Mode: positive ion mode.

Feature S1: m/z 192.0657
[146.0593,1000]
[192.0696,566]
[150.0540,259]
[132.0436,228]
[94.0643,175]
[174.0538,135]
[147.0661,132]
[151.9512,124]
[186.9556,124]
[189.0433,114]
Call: Losses from the precursor: H2O to 174.0538, C2H2O to 150.0540, CH2O2 to 146.0593, C2H4O2 to 132.0436. Candidate ion formulas, none certain: C10H10NO3+ (37% of fragment height). If right, neutral C10H9NO3, [M+H]+. Assuming C10H10NO3+: main product ions: 174.0538 C10H8NO2+, 150.0540 C8H8NO2+, 146.0593 C9H8NO+, 132.0436 C8H6NO+, 94.0643 C6H8N+. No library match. tR 219 s.

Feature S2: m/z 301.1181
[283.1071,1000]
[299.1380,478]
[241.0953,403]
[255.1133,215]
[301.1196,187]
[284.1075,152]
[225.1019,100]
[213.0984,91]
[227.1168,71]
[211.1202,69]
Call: C16H17N2O4+; most likely C16H16N2O4 as [M+H]+. No structure assigned. (p = 0.85). tR 250 s.
Assigned peaks: 301.1196: C16H17N2O4+ precursor | 283.1071: C16H15N2O3+ (H2O lost) | 255.1133: C15H15N2O2+ (CH2O2 lost) | 241.0953: C14H13N2O2+ (C2H4O2 lost) | 227.1168: C14H15N2O+ (C2H2O3 lost) | 225.1019: C14H13N2O+ (C2H4O3 lost)

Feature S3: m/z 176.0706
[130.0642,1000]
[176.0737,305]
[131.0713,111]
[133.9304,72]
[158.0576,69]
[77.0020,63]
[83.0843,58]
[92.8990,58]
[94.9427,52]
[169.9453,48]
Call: C10H10NO2+; most likely C10H9NO2 as [M+H]+. No structure assigned. A better scan would help confirm this. (p = 0.92). tR 210 s.
Assigned peaks: 130.0642: C9H8N+ (CH2O2 lost)

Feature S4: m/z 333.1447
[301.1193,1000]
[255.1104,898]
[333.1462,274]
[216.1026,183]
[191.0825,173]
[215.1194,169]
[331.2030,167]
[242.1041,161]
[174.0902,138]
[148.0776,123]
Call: Best ion formula, uncertain: C17H21N2O5+. tR 236 s.

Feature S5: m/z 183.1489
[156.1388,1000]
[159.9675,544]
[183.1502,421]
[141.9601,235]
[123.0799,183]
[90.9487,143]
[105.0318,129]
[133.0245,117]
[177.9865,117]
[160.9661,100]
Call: Composition C10H19N2O+; not identified further. A better scan would help confirm this. tR 239 s.

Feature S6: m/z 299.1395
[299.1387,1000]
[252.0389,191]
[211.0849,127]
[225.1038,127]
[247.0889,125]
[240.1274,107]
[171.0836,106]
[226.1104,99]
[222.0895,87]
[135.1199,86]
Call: Best ion formula, uncertain: C17H19N2O3+. A better scan would help confirm this. tR 213 s.

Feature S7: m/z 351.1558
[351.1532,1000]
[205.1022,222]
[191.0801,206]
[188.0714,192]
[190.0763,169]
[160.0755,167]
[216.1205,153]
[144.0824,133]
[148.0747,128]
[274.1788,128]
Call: Best ion formula, uncertain: C17H23N2O6+. A better scan would help confirm this. tR 218 s.

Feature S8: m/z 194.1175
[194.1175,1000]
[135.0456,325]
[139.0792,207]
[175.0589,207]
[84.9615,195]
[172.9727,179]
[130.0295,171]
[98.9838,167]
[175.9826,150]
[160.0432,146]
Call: Best ion formula, uncertain: C11H16NO2+. A better scan would help confirm this. Some main peaks are unassigned, so the spectrum may be mixed. tR 237 s.

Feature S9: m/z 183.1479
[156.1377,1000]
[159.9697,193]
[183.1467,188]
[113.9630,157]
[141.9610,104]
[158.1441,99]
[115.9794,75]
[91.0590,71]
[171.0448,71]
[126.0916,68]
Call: C10H19N2O+; most likely C10H18N2O as [M+H]+. No structure assigned. (p = 0.85). tR 244 s.
Assigned peaks: 183.1467: C10H19N2O+ precursor | 156.1377: C9H18NO+ (HCN lost) | 126.0916: C7H12NO+ (C3H7N lost)

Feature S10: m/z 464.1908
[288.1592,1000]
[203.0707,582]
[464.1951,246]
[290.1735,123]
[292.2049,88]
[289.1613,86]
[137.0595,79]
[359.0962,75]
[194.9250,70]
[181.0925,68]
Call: Best ion formula, uncertain: C23H30NO9+. (p = 0.80). tR 256 s.
Candidates for C23H29NO9 [M+H]+, with the chance of each: 0.15 CN1CCC23c4c5ccc(O)c4OC2C(OC2OC(C(=O)O)C(O)C(O)C2O)CCC3C1C5 | 0.03 CN1CCC23C4=C5CCC(OC6OC(C(=O)O)C(O)C(O)C6O)=C4OC2C(O)C=CC3C1C5 | 0.82 not listed
Assigned peaks: 464.1951: C23H30NO9+ precursor | 290.1735: C17H24NO3+ | 288.1592: C17H22NO3+ | 137.0595: C8H9O2+

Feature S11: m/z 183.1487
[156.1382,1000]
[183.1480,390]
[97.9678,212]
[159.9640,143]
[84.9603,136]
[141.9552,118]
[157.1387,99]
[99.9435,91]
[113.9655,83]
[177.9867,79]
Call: Best ion formula, uncertain: C10H19N2O+. (p = 0.56). tR 240 s.
Assigned peaks: 183.1480: C10H19N2O+ precursor | 156.1382: C9H18NO+ (HCN lost)

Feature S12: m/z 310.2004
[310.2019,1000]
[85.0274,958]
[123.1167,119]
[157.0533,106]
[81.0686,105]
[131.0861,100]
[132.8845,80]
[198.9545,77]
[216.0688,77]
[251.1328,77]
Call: Best ion formula, uncertain: C17H28NO4+. (p = 0.88). tR 248 s.
Assigned peaks: 310.2019: C17H28NO4+ precursor | 131.0861: C10H11+ | 123.1167: C9H15+ | 85.0274: C4H5O2+

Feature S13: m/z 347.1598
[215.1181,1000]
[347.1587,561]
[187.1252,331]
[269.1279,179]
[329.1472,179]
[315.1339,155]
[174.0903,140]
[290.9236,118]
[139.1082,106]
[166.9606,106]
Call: Best ion formula, uncertain: C18H23N2O5+. (p = 0.53). tR 256 s.
Assigned peaks: 347.1587: C18H23N2O5+ precursor | 329.1472: C18H21N2O4+ (H2O lost) | 315.1339: C17H19N2O4+ (CH4O lost) | 269.1279: C16H17N2O2+ (C2H6O3 lost) | 215.1181: C13H15N2O+ | 174.0903: C11H12NO+

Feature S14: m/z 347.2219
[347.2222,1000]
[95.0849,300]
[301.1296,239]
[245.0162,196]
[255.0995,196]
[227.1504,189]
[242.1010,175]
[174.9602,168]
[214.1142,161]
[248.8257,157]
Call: Best ion formula, uncertain: C21H31O4+. Some main peaks are unassigned, so the spectrum may be mixed. tR 258 s.

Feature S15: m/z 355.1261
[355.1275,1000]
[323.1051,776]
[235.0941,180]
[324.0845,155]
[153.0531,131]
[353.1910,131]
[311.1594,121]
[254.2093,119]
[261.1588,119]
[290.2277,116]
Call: Best ion formula, uncertain: C17H20N2NaO5+. Another ion of the same compound would help confirm this. tR 239 s.

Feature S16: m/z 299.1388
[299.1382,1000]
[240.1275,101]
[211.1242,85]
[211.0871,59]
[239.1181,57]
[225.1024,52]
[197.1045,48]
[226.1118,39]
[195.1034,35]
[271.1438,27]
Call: C17H19N2O3+; most likely C17H18N2O3 as [M+H]+. No structure assigned. tR 255 s.

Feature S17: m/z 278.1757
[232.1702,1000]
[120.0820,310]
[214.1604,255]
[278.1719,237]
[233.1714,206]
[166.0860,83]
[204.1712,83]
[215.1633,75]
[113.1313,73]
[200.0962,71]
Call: Composition C16H24NO3+; not identified further. A better scan would help confirm this. tR 245 s.

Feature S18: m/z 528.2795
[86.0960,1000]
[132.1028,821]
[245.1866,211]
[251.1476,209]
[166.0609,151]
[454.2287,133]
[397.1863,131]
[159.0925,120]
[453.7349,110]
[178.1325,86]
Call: By mass alone: 86.0960 C5H12N+. Often a marker: 86.0960 (leucine or isoleucine immonium); isomers are possible. No formula scored well. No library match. tR 234 s.

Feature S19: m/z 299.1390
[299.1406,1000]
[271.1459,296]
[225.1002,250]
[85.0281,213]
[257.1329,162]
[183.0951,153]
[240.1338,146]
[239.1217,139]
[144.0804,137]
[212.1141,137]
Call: By mass alone: 144.0804 C10H10N+, 85.0281 C4H5O2+. No formula scored well. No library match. tR 252 s.

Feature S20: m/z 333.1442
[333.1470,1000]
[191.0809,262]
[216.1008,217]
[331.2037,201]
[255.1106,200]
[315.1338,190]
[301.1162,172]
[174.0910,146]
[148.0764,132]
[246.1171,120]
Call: Losses from the precursor: H2O to 315.1338, CH4O to 301.1162. No formula scored well. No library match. tR 235 s.

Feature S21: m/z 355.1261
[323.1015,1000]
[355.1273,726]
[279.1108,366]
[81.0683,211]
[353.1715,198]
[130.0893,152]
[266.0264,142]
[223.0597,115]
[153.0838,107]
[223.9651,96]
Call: Best ion formula, uncertain: C17H20N2NaO5+. A better scan would help confirm this. tR 242 s.

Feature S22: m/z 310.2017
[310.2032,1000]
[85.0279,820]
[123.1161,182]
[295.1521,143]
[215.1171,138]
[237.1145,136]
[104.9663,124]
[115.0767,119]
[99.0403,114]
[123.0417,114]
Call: By mass alone: 123.1161 C9H15+, 85.0279 C4H5O2+. No formula scored well. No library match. tR 247 s.

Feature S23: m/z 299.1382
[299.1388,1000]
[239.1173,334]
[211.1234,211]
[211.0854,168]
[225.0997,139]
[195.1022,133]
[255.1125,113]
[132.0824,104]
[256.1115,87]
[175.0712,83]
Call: Best ion formula, uncertain: C17H19N2O3+. tR 229 s.

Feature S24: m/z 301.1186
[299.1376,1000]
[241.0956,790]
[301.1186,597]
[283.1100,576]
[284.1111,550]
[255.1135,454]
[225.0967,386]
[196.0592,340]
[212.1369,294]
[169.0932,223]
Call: Best ion formula, uncertain: C16H17N2O4+. tR 251 s.

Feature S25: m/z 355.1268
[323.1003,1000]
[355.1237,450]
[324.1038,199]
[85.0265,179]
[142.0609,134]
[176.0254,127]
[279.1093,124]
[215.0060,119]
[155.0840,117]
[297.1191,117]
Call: Best ion formula, uncertain: C17H20N2NaO5+. A better scan would help confirm this. (p = 0.75). tR 244 s.
Assigned peaks: 355.1237: C17H20N2NaO5+ precursor | 323.1003: C16H16N2NaO4+ (CH4O lost) | 297.1191: C15H18N2NaO3+ (C2H2O2 lost) | 279.1093: C15H16N2NaO2+ (C2H4O3 lost) | 85.0265: C2H6NaO2+

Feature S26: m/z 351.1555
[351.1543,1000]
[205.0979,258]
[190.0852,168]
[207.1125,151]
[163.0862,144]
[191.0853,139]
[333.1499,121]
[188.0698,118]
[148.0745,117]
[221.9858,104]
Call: Best ion formula, uncertain: C17H23N2O6+. A better scan would help confirm this. tR 223 s.

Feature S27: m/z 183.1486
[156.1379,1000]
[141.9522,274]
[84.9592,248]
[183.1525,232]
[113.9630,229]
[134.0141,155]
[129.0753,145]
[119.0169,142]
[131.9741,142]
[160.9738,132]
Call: Best ion formula, uncertain: C10H19N2O+. Some main peaks are unassigned, so the spectrum may be mixed. tR 245 s.

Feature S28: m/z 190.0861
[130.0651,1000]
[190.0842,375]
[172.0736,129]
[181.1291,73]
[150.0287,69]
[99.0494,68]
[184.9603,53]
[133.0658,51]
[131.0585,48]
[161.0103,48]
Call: C11H12NO2+; most likely C11H11NO2 as [M+H]+. No structure assigned. A better scan would help confirm this. (p = 0.90). tR 249 s.
Assigned peaks: 190.0842: C11H12NO2+ precursor | 130.0651: C9H8N+ (C2H4O2 lost)

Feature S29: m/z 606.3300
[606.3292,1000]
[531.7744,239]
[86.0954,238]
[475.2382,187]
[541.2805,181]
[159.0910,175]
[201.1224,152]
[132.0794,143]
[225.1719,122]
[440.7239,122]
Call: By mass alone: 159.0910 C10H11N2+, 86.0954 C5H12N+. Often a marker: 159.0910 (tryptophan immonium), 86.0954 (leucine or isoleucine immonium); isomers are possible. No formula scored well. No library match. tR 215 s.

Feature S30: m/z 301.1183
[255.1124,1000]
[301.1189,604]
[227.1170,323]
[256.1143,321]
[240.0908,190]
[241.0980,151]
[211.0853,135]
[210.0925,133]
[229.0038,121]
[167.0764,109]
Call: C16H17N2O4+; most likely C16H16N2O4 as [M+H]+. No structure assigned. (p = 0.78). tR 238 s.
Assigned peaks: 301.1189: C16H17N2O4+ precursor | 255.1124: C15H15N2O2+ (CH2O2 lost) | 227.1170: C14H15N2O+ (C2H2O3 lost) | 211.0853: C13H11N2O+ (C3H6O3 lost)

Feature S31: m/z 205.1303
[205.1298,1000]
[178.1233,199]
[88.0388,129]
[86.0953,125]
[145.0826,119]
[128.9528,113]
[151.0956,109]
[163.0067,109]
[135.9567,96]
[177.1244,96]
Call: Composition C10H18N2NaO+; not identified further. A better scan would help confirm this. tR 224 s.

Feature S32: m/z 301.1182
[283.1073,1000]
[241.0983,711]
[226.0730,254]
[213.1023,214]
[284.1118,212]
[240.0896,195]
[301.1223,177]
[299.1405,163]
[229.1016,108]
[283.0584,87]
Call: C16H17N2O4+; most likely C16H16N2O4 as [M+H]+. No structure assigned. (p = 0.82). tR 243 s.
Assigned peaks: 283.1073: C16H15N2O3+ (H2O lost) | 240.0896: C14H12N2O2+• | 226.0730: C13H10N2O2+• | 213.1023: C13H13N2O+ (C3H4O3 lost)

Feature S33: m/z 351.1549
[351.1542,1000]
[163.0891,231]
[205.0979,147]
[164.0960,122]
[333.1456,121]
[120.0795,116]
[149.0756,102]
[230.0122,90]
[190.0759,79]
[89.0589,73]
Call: Best ion formula, uncertain: C17H23N2O6+. A better scan would help confirm this. tR 221 s.

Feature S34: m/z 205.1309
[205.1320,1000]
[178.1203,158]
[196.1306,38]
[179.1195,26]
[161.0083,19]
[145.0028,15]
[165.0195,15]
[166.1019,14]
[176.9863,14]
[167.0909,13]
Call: Losses from the precursor: HCN to 178.1203. No formula scored well. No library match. tR 227 s.

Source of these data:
Source: Homo sapiens
Instrument: maXis 4G
Study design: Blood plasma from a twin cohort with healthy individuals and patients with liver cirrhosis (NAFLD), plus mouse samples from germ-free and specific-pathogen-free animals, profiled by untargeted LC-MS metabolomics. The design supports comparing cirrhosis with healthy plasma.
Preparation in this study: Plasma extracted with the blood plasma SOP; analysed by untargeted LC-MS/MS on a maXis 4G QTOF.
Material: blood plasma
Clinical group: healthy
Dataset: Nobel twin study blood plasma
